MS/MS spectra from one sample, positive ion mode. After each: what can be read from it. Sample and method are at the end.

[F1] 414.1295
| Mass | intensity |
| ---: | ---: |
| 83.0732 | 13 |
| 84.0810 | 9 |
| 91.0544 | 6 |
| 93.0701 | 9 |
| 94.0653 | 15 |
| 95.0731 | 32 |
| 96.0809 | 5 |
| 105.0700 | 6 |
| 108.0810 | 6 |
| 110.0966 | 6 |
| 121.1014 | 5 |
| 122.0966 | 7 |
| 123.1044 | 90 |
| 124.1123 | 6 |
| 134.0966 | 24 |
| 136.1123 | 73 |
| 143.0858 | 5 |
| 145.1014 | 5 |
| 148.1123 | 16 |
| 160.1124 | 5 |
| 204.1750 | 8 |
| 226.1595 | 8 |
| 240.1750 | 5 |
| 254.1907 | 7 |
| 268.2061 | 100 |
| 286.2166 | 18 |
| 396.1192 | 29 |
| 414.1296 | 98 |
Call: Small ions: 160.1124 C11H14N+, 148.1123 C10H14N+, 145.1014 C11H13+, 136.1123 C9H14N+, 134.0966 C9H12N+, 124.1123 C8H14N+, 122.0966 C8H12N+, 121.1014 C9H13+, 110.0966 C7H12N+, 108.0810 C7H10N+, 105.0700 C8H9+, 94.0653 C6H8N+, 93.0701 C7H9+, 91.0544 C7H7+, 84.0810 C5H10N+. Elutes at 7.3 min.

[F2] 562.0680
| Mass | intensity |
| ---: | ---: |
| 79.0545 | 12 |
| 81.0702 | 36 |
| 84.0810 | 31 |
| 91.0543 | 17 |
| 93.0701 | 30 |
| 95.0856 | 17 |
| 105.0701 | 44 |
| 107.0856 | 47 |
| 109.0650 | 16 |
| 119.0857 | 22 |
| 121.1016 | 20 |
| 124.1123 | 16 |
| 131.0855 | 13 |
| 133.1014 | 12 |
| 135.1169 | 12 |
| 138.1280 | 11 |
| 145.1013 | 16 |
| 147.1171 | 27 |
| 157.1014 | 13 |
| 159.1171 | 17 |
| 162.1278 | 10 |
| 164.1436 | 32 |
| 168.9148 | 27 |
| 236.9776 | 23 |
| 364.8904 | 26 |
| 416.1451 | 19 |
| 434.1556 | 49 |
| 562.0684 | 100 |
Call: Small ions: 164.1436 C11H18N+, 162.1278 C11H16N+, 159.1171 C12H15+, 157.1014 C12H13+, 147.1171 C11H15+, 145.1013 C11H13+, 138.1280 C9H16N+, 135.1169 C10H15+, 133.1014 C10H13+, 131.0855 C10H11+, 124.1123 C8H14N+, 121.1016 C9H13+, 119.0857 C9H11+, 109.0650 C7H9O+, 107.0856 C8H11+, 105.0701 C8H9+, 95.0856 C7H11+, 93.0701 C7H9+, 91.0543 C7H7+, 84.0810 C5H10N+, 81.0702 C6H9+, 79.0545 C6H7+. Possible markers: 91.0543 (benzyl or tropylium), 84.0810 (lysine or pipecolate immonium). Elutes at 7.9 min.

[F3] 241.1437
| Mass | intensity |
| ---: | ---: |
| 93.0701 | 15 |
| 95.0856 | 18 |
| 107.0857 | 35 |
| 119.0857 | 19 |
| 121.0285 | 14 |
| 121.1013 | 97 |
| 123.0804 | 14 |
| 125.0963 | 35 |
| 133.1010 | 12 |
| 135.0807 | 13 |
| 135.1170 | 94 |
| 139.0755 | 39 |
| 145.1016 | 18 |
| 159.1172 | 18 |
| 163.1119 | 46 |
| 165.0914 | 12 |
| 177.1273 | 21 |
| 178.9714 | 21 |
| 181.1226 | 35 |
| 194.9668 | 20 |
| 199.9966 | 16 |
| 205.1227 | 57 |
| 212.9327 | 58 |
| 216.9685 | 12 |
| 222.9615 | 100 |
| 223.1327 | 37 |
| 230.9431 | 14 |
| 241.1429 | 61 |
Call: Small ions: 165.0914 C10H13O2+, 163.1119 C11H15O+, 135.1170 C10H15+, 135.0807 C9H11O+, 133.1010 C10H13+, 125.0963 C8H13O+, 123.0804 C8H11O+, 121.1013 C9H13+, 119.0857 C9H11+, 107.0857 C8H11+, 95.0856 C7H11+, 93.0701 C7H9+. Elutes at 8.1 min.

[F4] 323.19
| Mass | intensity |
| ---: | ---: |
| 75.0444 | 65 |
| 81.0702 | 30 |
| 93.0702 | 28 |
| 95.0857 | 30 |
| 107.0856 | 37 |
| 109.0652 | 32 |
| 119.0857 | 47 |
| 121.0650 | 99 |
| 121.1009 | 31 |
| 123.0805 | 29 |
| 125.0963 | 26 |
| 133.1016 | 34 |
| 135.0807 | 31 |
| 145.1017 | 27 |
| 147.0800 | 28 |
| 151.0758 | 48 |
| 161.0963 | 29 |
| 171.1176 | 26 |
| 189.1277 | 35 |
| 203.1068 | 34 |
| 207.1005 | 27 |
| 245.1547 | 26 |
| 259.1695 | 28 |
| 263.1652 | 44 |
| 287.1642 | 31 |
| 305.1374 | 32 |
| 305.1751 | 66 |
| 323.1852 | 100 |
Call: Small ions: 171.1176 C13H15+, 145.1017 C11H13+, 135.0807 C9H11O+, 133.1016 C10H13+, 125.0963 C8H13O+, 123.0805 C8H11O+, 121.1009 C9H13+, 121.0650 C8H9O+, 119.0857 C9H11+, 109.0652 C7H9O+, 107.0856 C8H11+, 95.0857 C7H11+, 93.0702 C7H9+, 81.0702 C6H9+, 75.0444 C3H7O2+. Elutes at 7.3 min.

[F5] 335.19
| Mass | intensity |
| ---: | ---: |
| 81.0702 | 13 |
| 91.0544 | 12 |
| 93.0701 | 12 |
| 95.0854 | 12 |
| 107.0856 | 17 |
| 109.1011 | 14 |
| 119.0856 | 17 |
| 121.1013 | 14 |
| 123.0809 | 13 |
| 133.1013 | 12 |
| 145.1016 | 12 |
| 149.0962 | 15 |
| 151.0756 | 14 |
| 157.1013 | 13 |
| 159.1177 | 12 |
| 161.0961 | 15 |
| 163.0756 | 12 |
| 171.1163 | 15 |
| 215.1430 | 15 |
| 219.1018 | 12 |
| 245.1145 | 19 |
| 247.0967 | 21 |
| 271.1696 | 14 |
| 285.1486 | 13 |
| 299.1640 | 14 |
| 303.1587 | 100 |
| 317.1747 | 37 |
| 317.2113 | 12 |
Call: Probably not a sample metabolite as such: calcium adduct ion, CaC18H31O3+. (p = 0.57). Elutes at 7.8 min.

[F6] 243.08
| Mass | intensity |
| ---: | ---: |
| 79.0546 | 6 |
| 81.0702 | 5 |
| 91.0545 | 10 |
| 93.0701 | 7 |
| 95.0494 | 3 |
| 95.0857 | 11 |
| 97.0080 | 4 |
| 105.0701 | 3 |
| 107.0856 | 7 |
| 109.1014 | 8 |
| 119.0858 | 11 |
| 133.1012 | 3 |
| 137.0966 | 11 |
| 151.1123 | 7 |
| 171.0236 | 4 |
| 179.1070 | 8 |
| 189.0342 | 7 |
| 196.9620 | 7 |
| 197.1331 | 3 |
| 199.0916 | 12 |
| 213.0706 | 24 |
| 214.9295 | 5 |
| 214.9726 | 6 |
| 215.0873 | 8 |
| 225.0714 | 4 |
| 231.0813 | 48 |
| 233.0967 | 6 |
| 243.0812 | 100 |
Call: Small ions: 151.1123 C10H15O+, 137.0966 C9H13O+, 133.1012 C10H13+, 119.0858 C9H11+, 109.1014 C8H13+, 107.0856 C8H11+, 105.0701 C8H9+, 95.0857 C7H11+, 95.0494 C6H7O+, 93.0701 C7H9+, 91.0545 C7H7+, 81.0702 C6H9+, 79.0546 C6H7+. Possible markers: 91.0545 (benzyl or tropylium). Elutes at 7.3 min.

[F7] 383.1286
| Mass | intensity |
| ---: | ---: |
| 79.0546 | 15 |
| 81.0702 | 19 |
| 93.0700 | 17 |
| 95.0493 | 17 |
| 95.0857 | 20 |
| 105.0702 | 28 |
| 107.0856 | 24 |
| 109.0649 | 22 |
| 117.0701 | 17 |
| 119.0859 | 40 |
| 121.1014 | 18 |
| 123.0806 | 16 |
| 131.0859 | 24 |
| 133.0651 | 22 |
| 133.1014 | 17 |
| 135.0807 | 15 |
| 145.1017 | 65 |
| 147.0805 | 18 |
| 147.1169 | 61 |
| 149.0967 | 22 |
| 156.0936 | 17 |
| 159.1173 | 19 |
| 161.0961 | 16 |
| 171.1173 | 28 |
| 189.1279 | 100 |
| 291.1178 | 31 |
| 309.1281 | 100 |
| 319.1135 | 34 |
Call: Small ions: 171.1173 C13H15+, 159.1173 C12H15+, 149.0967 C10H13O+, 147.1169 C11H15+, 145.1017 C11H13+, 135.0807 C9H11O+, 133.1014 C10H13+, 131.0859 C10H11+, 123.0806 C8H11O+, 121.1014 C9H13+, 119.0859 C9H11+, 117.0701 C9H9+, 109.0649 C7H9O+, 107.0856 C8H11+, 105.0702 C8H9+, 95.0857 C7H11+, 95.0493 C6H7O+, 93.0700 C7H9+, 81.0702 C6H9+, 79.0546 C6H7+. Elutes at 7.2 min.

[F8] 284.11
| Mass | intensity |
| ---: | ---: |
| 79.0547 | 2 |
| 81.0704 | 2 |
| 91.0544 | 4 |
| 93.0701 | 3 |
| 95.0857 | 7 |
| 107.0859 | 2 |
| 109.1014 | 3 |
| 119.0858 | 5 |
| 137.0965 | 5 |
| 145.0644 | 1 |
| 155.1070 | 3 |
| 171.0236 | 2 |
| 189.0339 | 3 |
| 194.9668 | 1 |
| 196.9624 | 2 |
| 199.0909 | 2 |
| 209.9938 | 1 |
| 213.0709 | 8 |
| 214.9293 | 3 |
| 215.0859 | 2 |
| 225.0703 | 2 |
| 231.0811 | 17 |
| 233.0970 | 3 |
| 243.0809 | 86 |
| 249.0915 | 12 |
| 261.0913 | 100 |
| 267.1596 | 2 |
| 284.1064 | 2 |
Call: Small ions: 119.0858 C9H11+, 95.0857 C7H11+. Elutes at 7.3 min.

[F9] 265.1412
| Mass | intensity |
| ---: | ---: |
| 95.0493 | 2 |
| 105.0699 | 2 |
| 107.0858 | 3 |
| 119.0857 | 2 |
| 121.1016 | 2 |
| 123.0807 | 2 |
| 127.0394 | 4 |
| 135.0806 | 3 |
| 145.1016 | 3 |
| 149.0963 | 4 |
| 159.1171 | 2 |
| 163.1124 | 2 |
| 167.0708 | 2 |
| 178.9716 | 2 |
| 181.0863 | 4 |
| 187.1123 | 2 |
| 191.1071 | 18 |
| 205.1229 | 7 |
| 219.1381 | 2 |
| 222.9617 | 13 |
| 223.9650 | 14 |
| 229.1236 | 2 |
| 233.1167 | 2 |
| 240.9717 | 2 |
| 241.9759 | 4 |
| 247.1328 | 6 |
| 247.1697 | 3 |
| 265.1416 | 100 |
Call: Small ions: 127.0394 C6H7O3+, 123.0807 C8H11O+, 121.1016 C9H13+, 107.0858 C8H11+, 95.0493 C6H7O+. Elutes at 7.7 min.

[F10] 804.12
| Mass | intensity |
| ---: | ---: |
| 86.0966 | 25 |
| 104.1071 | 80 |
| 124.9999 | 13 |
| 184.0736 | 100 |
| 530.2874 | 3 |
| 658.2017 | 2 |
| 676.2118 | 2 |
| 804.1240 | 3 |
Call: Small ions: 104.1071 C5H14NO+, 86.0966 C5H12N+. Possible markers: 104.1071 (choline). Elutes at 8.1 min.

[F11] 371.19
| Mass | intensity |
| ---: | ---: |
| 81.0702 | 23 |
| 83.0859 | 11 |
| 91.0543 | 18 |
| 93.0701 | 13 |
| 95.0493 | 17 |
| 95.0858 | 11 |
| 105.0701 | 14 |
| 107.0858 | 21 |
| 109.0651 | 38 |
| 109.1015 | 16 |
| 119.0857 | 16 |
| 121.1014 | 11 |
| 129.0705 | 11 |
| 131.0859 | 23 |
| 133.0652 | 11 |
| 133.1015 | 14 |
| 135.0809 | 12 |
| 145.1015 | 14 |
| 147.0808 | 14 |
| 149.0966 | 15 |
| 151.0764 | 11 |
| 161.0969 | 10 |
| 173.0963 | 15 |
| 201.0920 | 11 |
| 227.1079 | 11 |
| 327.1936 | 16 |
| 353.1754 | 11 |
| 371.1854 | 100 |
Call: Small ions: 149.0966 C10H13O+, 145.1015 C11H13+, 135.0809 C9H11O+, 133.1015 C10H13+, 131.0859 C10H11+, 129.0705 C10H9+, 121.1014 C9H13+, 119.0857 C9H11+, 109.1015 C8H13+, 109.0651 C7H9O+, 107.0858 C8H11+, 105.0701 C8H9+, 95.0858 C7H11+, 95.0493 C6H7O+, 93.0701 C7H9+, 91.0543 C7H7+, 83.0859 C6H11+, 81.0702 C6H9+. Possible markers: 91.0543 (benzyl or tropylium). Elutes at 7.6 min.

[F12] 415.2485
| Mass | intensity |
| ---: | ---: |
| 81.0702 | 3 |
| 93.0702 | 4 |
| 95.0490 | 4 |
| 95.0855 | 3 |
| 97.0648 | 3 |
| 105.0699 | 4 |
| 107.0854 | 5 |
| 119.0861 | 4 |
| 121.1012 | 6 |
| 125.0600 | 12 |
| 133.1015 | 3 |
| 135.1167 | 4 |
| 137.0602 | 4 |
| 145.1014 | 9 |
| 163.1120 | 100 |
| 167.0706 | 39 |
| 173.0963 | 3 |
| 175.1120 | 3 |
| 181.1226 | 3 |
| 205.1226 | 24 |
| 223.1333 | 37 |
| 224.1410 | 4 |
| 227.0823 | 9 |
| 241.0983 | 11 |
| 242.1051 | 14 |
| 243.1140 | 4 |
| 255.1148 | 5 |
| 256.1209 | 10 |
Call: Small ions: 167.0706 C9H11O3+, 163.1120 C11H15O+, 145.1014 C11H13+, 125.0600 C7H9O2+, 121.1012 C9H13+, 107.0854 C8H11+. Elutes at 8.2 min.

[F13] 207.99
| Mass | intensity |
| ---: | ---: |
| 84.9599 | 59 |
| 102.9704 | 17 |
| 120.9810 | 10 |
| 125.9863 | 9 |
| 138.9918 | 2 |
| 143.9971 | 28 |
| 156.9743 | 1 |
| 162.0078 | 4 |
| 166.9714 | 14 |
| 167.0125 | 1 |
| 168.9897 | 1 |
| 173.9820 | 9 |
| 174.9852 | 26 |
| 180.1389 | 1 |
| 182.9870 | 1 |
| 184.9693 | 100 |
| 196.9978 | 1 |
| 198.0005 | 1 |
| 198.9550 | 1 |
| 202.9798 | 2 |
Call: Likely inorganic or metal-containing ion. (p = 0.80). Elutes at 8.2 min.

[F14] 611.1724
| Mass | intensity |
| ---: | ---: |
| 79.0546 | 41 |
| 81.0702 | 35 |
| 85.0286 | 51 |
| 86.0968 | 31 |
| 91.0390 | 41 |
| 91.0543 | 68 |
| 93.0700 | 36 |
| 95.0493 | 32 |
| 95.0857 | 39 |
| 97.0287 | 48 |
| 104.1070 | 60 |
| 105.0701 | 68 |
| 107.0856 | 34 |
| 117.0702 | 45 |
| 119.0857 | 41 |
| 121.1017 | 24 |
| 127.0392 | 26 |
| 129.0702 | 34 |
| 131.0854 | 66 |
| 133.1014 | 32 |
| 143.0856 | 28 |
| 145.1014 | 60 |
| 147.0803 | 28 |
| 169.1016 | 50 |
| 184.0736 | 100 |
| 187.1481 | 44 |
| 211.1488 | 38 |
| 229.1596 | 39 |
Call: Small ions: 169.1016 C13H13+, 145.1014 C11H13+, 143.0856 C11H11+, 133.1014 C10H13+, 131.0854 C10H11+, 129.0702 C10H9+, 127.0392 C6H7O3+, 121.1017 C9H13+, 119.0857 C9H11+, 117.0702 C9H9+, 107.0856 C8H11+, 105.0701 C8H9+, 104.1070 C5H14NO+, 97.0287 C5H5O2+, 95.0857 C7H11+, 95.0493 C6H7O+, 93.0700 C7H9+, 91.0543 C7H7+, 91.0390 C3H7O3+, 86.0968 C5H12N+, 85.0286 C4H5O2+, 81.0702 C6H9+, 79.0546 C6H7+. Possible markers: 104.1070 (choline), 91.0543 (benzyl or tropylium). Elutes at 8.1 min.

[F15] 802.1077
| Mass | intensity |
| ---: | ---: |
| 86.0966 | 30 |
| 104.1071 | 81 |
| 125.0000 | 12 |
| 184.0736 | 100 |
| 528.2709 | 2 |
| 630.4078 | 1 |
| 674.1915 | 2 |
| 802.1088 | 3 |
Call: Small ions: 104.1071 C5H14NO+, 86.0966 C5H12N+. Possible markers: 104.1071 (choline). Elutes at 7.8 min.

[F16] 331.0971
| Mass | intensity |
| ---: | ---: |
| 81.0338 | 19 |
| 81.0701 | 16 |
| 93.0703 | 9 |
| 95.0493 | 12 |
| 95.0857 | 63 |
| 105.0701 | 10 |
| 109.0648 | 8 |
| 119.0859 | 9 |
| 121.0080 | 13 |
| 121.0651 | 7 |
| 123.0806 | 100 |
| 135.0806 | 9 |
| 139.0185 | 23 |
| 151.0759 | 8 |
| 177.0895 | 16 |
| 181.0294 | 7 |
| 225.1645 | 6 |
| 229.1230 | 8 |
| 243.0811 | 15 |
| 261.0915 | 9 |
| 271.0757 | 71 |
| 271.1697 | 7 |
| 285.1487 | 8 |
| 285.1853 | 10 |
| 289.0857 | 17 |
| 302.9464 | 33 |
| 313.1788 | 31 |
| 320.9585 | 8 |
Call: Small ions: 151.0759 C9H11O2+, 135.0806 C9H11O+, 123.0806 C8H11O+, 121.0651 C8H9O+, 119.0859 C9H11+, 109.0648 C7H9O+, 105.0701 C8H9+, 95.0857 C7H11+, 95.0493 C6H7O+, 93.0703 C7H9+, 81.0701 C6H9+, 81.0338 C5H5O+. Elutes at 7.6 min.

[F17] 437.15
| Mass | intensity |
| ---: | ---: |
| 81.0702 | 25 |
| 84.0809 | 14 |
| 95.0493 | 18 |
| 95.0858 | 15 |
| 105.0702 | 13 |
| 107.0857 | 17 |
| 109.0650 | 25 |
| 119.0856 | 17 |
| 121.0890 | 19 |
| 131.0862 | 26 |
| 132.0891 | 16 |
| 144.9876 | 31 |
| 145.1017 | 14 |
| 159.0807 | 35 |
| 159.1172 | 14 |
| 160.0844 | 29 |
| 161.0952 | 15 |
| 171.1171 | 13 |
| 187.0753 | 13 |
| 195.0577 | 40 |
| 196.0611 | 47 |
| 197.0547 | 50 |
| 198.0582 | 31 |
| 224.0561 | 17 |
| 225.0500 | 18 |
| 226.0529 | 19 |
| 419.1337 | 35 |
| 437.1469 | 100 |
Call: Small ions: 171.1171 C13H15+, 159.1172 C12H15+, 145.1017 C11H13+, 131.0862 C10H11+, 119.0856 C9H11+, 109.0650 C7H9O+, 107.0857 C8H11+, 105.0702 C8H9+, 95.0858 C7H11+, 95.0493 C6H7O+, 84.0809 C5H10N+, 81.0702 C6H9+. Possible markers: 84.0809 (lysine or pipecolate immonium). Elutes at 7.7 min.

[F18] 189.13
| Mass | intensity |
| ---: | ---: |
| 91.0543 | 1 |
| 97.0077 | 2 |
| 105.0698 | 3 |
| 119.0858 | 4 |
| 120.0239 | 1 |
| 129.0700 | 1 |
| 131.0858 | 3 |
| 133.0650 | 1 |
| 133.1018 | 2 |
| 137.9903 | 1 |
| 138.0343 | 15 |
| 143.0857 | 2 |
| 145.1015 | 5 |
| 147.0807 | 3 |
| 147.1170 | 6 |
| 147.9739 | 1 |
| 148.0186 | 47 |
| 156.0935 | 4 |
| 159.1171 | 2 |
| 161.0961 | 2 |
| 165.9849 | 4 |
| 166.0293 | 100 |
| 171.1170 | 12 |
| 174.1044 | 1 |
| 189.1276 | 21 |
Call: No confident match or formula. Elutes at 7.8 min.

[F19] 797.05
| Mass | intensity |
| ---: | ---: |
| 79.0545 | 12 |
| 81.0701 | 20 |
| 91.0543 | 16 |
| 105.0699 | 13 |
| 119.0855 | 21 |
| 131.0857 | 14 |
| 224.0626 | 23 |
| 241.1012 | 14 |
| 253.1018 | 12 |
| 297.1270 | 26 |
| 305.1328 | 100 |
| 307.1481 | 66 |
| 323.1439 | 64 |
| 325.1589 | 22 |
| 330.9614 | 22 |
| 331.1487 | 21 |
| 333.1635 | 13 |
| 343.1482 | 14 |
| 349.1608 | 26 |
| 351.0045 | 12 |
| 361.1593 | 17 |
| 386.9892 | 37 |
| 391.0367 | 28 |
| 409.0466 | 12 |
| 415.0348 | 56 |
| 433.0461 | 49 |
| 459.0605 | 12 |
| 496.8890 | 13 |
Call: Small ions: 131.0857 C10H11+, 119.0855 C9H11+, 105.0699 C8H9+, 91.0543 C7H7+, 81.0701 C6H9+, 79.0545 C6H7+. Possible markers: 91.0543 (benzyl or tropylium). Elutes at 7.5 min.

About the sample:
Organism listed for the study: Pseudonitzschia
Acquired on: Q-Exactive
Study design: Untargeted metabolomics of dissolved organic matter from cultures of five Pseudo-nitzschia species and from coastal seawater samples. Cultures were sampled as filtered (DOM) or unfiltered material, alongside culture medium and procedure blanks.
Sample: material: coastal seawater dissolved organic matter; setting: coastal seawater site; extract: unfiltered
Dataset: Pseudonitzschia Metabolomes
